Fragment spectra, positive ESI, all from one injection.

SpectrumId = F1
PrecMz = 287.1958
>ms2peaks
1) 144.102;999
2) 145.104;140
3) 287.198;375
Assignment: Best ion formula, uncertain: C14H27N2O4+. A better scan would help confirm this. RT 19 s.
Assigned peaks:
  m/z 287.198 precursor
  m/z 144.102 C7H14NO2+

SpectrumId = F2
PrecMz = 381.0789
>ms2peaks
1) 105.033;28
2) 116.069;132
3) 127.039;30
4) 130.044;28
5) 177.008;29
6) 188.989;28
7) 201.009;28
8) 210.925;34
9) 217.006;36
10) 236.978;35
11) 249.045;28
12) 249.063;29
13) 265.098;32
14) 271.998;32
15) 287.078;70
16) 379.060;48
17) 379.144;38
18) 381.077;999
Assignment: Best ion formula, uncertain: C12H22KO11+. This ion alone may not settle the call. RT 19 s.

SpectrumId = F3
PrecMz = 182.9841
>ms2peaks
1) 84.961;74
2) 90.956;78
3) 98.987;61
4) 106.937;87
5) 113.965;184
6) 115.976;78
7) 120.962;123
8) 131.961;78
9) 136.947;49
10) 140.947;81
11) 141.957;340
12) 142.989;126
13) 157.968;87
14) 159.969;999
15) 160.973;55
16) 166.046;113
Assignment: Reads as inorganic or metal-containing ion. A better scan would help confirm this. RT 29 s.

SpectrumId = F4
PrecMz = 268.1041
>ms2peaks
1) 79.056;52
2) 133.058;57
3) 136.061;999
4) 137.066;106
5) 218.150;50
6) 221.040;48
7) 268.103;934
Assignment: Best ion formula, uncertain: C10H14N5O4+. Class: Purine nucleosides. RT 35 s.
Candidates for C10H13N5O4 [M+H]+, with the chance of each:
  0.26 Adenosine, Nc1ncnc2c1ncn2C1OC(CO)C(O)C1O
  0.04 2-(6-aminopurin-9-yl)-5-methoxyoxolane-3,4-diol, COC1OC(n2cnc3c(N)ncnc32)C(O)C1O
  0.70 something else
Assigned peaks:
  m/z 268.103 precursor
  m/z 136.061 C5H6N5+

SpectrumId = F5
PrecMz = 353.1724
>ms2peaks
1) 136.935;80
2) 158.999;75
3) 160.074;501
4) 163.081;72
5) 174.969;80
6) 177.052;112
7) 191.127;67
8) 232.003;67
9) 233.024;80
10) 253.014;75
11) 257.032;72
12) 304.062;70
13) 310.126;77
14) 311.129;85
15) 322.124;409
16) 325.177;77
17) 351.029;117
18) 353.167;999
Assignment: Best ion formula, uncertain: C17H25N2O6+. A better scan would help confirm this. RT 37 s.

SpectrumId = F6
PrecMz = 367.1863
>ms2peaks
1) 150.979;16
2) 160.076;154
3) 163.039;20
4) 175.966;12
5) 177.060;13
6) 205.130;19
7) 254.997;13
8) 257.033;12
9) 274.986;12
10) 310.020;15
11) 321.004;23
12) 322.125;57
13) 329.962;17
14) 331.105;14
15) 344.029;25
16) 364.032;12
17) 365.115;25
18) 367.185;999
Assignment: Likely formula C18H26N2O6 ([M+H]+, ion C18H27N2O6+). A better scan would help confirm this. RT 42 s.
Candidates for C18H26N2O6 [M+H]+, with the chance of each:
  0.48 CN(C)CCc1c[nH]c2ccc(OC3OC(CO)C(O)C(O)C3O)cc12
  0.17 CN(C)CCc1c[nH]c2cc(OC3OC(CO)C(O)C(O)C3O)ccc12
  0.35 something else
Assigned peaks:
  m/z 367.185 precursor
  m/z 322.125 C16H20NO6+
  m/z 163.039 C9H7O3+
  m/z 160.076 C10H10NO+

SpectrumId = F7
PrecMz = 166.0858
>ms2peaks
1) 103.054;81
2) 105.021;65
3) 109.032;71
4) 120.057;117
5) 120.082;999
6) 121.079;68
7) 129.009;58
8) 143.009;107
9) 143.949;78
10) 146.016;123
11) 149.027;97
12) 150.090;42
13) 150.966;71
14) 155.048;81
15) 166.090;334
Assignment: Ion formula C9H12NO2+; adduct and structure open. RT 50 s.

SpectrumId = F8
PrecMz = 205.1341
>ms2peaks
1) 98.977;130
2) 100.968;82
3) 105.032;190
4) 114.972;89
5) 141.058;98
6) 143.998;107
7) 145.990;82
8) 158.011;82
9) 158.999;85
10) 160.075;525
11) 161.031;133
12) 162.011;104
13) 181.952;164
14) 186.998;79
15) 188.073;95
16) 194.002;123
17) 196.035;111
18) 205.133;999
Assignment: Best ion formula, uncertain: C12H17N2O+. A better scan would help confirm this. RT 57 s.

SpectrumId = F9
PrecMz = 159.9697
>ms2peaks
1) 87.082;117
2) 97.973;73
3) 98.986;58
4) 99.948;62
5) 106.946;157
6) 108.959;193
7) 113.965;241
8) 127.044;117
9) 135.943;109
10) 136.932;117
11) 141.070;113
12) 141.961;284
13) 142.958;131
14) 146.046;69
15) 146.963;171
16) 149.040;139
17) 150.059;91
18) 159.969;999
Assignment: Best ion formula, uncertain: C4H2NO4S+. This spectrum alone may not be enough to confirm it. RT 60 s.

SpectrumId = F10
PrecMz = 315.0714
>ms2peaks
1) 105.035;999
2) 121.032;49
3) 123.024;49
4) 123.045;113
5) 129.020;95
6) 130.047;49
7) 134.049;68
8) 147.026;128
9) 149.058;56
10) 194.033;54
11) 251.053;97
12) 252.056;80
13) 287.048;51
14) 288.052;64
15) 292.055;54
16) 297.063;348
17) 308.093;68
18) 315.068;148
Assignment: [M+H]+ of C13H14O9; best candidate, uncertain: 2-benzoyloxy-3,4,5-trihydroxyhexanedioic acid, O=C(OC(C(=O)O)C(O)C(O)C(O)C(=O)O)c1ccccc1. A better scan would help confirm this. RT 67 s.
Candidates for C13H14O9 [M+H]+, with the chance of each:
  0.59 2-benzoyloxy-3,4,5-trihydroxyhexanedioic acid, O=C(OC(C(=O)O)C(O)C(O)C(O)C(=O)O)c1ccccc1
  0.41 something else
Assigned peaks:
  m/z 315.068 precursor
  m/z 251.053 C12H11O6+
  m/z 149.058 C9H9O2+
  m/z 123.045 C7H7O2+
  m/z 105.035 C7H5O+

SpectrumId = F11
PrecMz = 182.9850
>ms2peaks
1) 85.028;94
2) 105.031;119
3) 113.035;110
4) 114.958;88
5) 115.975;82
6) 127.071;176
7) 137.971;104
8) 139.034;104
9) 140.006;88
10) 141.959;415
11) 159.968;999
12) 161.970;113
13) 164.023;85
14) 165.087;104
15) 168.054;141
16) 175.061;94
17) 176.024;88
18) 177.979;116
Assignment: Reads as inorganic or metal-containing ion. A better scan would help confirm this. RT 68 s.

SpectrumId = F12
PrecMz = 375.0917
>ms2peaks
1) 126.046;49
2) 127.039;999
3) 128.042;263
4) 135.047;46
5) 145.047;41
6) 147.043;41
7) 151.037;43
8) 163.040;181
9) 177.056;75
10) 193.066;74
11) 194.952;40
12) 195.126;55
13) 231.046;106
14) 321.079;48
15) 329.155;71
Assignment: Likely formula C15H18O11 ([M+H]+, ion C15H19O11+). A better scan would help confirm this. RT 70 s.
Candidates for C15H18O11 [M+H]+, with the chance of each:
  0.18 Cc1occc(=O)c1OC1OC(COC(=O)CC(=O)O)C(O)C(O)C1O (in silico)
  0.82 something else
Assigned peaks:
  m/z 321.079 C12H17O10+
  m/z 177.056 C10H9O3+
  m/z 151.037 C8H7O3+
  m/z 147.043 C9H7O2+
  m/z 127.039 C6H7O3+

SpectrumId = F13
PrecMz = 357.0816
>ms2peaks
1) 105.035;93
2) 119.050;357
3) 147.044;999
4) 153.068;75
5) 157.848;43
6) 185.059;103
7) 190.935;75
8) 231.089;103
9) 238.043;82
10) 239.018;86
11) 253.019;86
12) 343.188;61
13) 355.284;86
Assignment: Candidate ion formulas, none certain: C19H18ClN2OS+ (78% of fragment height); C12H19N2NaO7P+ (78% of fragment height). RT 77 s.

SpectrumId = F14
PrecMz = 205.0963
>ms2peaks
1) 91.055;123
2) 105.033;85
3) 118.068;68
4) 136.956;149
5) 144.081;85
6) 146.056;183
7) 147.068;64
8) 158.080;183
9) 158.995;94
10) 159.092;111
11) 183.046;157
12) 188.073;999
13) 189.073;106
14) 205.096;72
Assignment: Ion formula C11H13N2O2+; adduct and structure open. A better scan would help confirm this. RT 78 s.

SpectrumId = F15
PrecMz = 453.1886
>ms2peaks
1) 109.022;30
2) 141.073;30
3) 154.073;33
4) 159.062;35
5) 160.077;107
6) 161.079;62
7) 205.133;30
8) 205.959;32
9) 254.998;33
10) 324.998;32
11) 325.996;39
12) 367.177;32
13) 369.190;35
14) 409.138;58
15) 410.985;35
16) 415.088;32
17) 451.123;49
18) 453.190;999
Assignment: Ion formula C21H29N2O9+; adduct and structure open. A better scan would help confirm this. RT 78 s.

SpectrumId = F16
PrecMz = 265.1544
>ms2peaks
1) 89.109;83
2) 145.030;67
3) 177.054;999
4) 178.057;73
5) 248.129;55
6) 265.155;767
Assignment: Tentatively Feruloylputrescine, COc1cc(C=CC(=O)NCCCCN)ccc1O or a related isomer (C14H20N2O3, [M+H]+). A better scan would help confirm this. RT 81 s.
Candidates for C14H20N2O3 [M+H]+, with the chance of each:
  0.34 Feruloylputrescine, COc1cc(C=CC(=O)NCCCCN)ccc1O
  0.05 COc1ccc(C=CC(=O)NCCCCN)cc1O
  0.61 something else
Assigned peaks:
  m/z 265.155 precursor
  m/z 248.129 C14H18NO3+
  m/z 177.054 C10H9O3+

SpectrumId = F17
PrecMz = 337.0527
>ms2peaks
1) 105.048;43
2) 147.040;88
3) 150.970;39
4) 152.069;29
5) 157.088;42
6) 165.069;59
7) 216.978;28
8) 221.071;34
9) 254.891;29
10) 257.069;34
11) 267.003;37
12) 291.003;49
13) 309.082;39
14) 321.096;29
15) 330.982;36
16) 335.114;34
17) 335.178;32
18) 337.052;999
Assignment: Ion formula C13H14NaO9+; adduct and structure open. This ion alone may not settle the call. RT 81 s.

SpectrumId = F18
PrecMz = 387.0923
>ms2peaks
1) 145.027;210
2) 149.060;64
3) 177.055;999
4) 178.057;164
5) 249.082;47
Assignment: Likely formula C16H18O11 ([M+H]+, ion C16H19O11+). A better scan would help confirm this. RT 85 s.
Candidates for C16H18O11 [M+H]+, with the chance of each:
  0.26 O-Feruloylgalactaric acid, COc1cc(C=CC(=O)OC(C(=O)O)C(O)C(O)C(O)C(=O)O)ccc1O
  0.74 something else
Assigned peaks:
  m/z 177.055 C10H9O3+
  m/z 149.060 C9H9O2+
  m/z 145.027 C9H5O2+

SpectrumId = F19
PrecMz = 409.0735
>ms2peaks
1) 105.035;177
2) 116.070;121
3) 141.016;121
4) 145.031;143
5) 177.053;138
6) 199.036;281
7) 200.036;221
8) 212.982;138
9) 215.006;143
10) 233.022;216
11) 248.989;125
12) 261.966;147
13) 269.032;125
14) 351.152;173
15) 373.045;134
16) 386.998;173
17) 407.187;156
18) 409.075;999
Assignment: Ion formula C16H18NaO11+; adduct and structure open. A better scan would help confirm this. RT 86 s.

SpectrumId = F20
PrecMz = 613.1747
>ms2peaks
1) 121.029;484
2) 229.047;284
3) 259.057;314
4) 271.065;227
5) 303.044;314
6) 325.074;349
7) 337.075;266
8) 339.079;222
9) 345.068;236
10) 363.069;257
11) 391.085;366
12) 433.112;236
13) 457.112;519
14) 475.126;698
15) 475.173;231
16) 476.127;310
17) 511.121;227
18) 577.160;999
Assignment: Best ion formula, uncertain: C27H33O16+. RT 93 s.
Candidates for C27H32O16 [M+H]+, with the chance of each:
  0.15 O=C(CC(=O)c1c(O)c(C2OC(CO)C(O)C(O)C2O)c(O)c(C2OC(CO)C(O)C(O)C2O)c1O)c1ccc(O)cc1
  0.85 something else
Assigned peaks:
  m/z 511.121 C26H23O11+
  m/z 433.112 C21H21O10+
  m/z 391.085 C15H19O12+
  m/z 363.069 C17H15O9+
  m/z 345.068 C10H17O13+
  m/z 337.075 C12H17O11+
  m/z 325.074 C11H17O11+
  m/z 271.065 C8H15O10+
  m/z 259.057 C14H11O5+
  m/z 229.047 C13H9O4+
  m/z 121.029 C7H5O2+

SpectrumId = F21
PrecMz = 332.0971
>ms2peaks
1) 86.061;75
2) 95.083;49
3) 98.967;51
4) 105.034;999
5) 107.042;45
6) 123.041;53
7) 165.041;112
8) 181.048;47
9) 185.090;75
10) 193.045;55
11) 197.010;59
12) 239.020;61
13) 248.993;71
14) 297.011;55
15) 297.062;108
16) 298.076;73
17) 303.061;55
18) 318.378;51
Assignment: Likely formula C13H14O9 ([M+NH4]+, ion C13H18NO9+). A better scan would help confirm this. RT 97 s.
Candidates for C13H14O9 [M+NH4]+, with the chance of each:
  0.45 2-benzoyloxy-3,4,5-trihydroxyhexanedioic acid, O=C(OC(C(=O)O)C(O)C(O)C(O)C(=O)O)c1ccccc1
  0.04 O=C(OC(C(O)C(=O)O)C(O)C(O)C(=O)O)c1ccccc1 (in silico)
  0.51 something else
Assigned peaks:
  m/z 297.062 C13H13O8+
  m/z 181.048 C9H9O4+
  m/z 105.034 C7H5O+

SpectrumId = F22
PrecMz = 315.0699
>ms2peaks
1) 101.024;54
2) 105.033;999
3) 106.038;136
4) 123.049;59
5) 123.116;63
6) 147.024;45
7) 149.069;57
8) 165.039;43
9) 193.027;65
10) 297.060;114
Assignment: Best ion formula, uncertain: C13H15O9+. RT 98 s.
Candidates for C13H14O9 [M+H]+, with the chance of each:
  0.48 2-benzoyloxy-3,4,5-trihydroxyhexanedioic acid, O=C(OC(C(=O)O)C(O)C(O)C(O)C(=O)O)c1ccccc1
  0.52 something else
Assigned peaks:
  m/z 297.060 C13H13O8+
  m/z 165.039 C5H9O6+
  m/z 105.033 C7H5O+
  m/z 101.024 C4H5O3+

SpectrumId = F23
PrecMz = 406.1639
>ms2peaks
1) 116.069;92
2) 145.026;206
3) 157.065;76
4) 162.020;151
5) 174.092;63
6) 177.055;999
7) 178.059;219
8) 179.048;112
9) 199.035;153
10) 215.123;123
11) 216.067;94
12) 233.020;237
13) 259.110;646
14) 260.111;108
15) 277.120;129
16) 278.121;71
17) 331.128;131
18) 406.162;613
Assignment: Best ion formula, uncertain: C24H24NO5+. A better scan would help confirm this. RT 100 s.
Assigned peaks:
  m/z 406.162 precursor
  m/z 277.120 C19H17O2+
  m/z 259.110 C19H15O+
  m/z 179.048 C13H7O+
  m/z 177.055 C10H9O3+
  m/z 174.092 C11H12NO+
  m/z 157.065 C11H9O+
  m/z 116.069 C5H10NO2+

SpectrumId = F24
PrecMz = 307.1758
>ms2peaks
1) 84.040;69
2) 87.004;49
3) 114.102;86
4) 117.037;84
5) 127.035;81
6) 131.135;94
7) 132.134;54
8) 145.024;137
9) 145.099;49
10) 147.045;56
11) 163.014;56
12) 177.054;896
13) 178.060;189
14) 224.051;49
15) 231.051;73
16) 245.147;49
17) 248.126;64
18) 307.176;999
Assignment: [M+H]+ of C15H22N4O3; probably Feruloyl agmatine, COc1cc(C=CC(=O)NCCCCNC(=N)N)ccc1O or a near isomer. Class: Cinnamic acids and derivatives. RT 104 s.
Candidates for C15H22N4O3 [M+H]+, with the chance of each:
  0.45 Feruloyl agmatine, COc1cc(C=CC(=O)NCCCCNC(=N)N)ccc1O
  0.55 something else
Assigned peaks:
  m/z 307.176 precursor
  m/z 248.126 C14H18NO3+
  m/z 177.054 C10H9O3+
  m/z 114.102 C5H12N3+

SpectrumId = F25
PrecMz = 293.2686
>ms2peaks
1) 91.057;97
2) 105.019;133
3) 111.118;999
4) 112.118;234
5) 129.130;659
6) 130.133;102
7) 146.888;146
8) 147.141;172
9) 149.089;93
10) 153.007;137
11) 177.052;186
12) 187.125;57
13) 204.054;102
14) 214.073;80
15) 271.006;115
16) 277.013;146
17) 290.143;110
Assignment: Ion formula C16H37O4+; adduct and structure open. A better scan would help confirm this. Some main peaks are unassigned, so the spectrum may be mixed. RT 109 s.

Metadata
Species: Citrus sinensis
MS platform: maXis 4G
Extract: ethanol (100%)
Material: leaf
Data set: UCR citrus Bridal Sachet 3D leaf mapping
